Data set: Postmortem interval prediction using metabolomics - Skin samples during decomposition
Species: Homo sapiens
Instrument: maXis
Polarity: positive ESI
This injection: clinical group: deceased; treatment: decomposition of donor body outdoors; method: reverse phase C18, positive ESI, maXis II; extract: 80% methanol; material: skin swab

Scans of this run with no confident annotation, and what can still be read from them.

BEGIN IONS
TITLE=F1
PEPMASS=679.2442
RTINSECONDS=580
365.137 100
337.108 67
366.147 25
283.268 15
337.050 14
367.131 11
677.570 11
676.590 9
338.111 8
283.241 8
175.099 6 C9H11N4+
366.273 5
677.508 5
199.153 5 C12H23S+
267.147 5
666.279 4
369.159 4
243.098 4
341.302 4
217.106 4
220.170 4 C14H22NO+
367.220 4
END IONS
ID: Best ion formula, uncertain: C35H35N8O5S+. (p = 0.58).
Possible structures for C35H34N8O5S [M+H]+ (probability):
- [C-]#[N+]C(=Cc1cc2c(s1)-c1ccc(N(C)CCOC(=O)NCc3ccc(COc4nc(N)nc5nc[nH]c45)cc3)cc1C2(C)C)C(=O)OC, p=0.29
- COC(=O)C(C#N)=Cc1cc2c(s1)-c1ccc(N(C)CCOC(=O)NCc3ccc(COc4nc(N)nc5nc[nH]c45)cc3)cc1C2(C)C, p=0.09
- none of these, p=0.62

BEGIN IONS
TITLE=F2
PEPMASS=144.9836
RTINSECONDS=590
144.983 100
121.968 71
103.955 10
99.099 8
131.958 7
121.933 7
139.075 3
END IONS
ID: Ion formula C5H2N2NaS+; adduct and structure open. A better scan would help confirm this.

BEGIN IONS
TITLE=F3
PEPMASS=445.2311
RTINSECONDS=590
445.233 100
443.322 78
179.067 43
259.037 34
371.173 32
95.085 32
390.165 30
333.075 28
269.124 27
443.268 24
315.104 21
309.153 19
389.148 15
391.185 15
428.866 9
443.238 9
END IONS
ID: Best ion formula, uncertain: C20H39NaO7P+. A better scan would help confirm this.

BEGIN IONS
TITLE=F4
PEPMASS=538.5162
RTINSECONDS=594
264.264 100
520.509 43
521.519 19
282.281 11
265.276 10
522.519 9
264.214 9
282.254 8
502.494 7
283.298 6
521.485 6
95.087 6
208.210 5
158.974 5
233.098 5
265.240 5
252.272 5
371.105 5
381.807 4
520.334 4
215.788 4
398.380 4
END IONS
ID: Tentatively the lipid Cer 34:1;O2 (C34H67NO3, [M+H]+). Much of the strong signal is not assigned to this ion.

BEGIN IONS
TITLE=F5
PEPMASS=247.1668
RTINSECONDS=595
124.089 100 C6H10N3+
247.167 88 C12H19N6+ (precursor)
165.115 20 C8H13N4+
205.079 11
189.100 11
245.053 8
190.987 7
206.139 7 C10H16N5+
143.041 3
END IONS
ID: Best ion formula, uncertain: C12H19N6+. A better scan would help confirm this. (p = 0.89)

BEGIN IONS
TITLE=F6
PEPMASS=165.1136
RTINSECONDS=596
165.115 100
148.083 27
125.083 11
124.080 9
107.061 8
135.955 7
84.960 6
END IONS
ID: Best ion formula, uncertain: C8H13N4+. A better scan would help confirm this.

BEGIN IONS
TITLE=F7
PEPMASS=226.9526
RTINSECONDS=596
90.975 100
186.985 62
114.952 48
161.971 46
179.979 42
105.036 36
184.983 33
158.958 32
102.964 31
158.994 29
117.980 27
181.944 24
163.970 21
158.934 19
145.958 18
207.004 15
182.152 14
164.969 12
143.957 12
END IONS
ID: Reads as inorganic or metal-containing ion. A better scan would help confirm this. (p = 0.78)

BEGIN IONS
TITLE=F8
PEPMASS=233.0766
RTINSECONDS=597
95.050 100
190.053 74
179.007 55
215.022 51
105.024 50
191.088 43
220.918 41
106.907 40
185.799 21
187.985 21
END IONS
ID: Best ion formula, uncertain: C11H14NaO4+. Another ion of the same compound would help confirm this.

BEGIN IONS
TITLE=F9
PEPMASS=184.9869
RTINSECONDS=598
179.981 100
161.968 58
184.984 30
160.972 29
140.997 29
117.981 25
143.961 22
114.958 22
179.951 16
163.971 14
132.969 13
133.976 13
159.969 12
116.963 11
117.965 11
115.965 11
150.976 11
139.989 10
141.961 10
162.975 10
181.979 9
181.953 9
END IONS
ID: Reads as inorganic or metal-containing ion. (p = 0.80)

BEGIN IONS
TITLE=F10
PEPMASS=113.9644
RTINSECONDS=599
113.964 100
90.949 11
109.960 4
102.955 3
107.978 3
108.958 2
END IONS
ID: Likely iron adduct ion: FeC2H4NO+. A better scan would help confirm this. (p = 0.95)

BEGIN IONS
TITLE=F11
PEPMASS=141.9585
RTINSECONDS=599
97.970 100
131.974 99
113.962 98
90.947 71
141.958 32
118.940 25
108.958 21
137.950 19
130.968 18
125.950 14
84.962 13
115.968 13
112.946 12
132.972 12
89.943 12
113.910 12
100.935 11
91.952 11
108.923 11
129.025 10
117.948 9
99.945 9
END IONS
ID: Reads as inorganic or metal-containing ion. (p = 0.80)
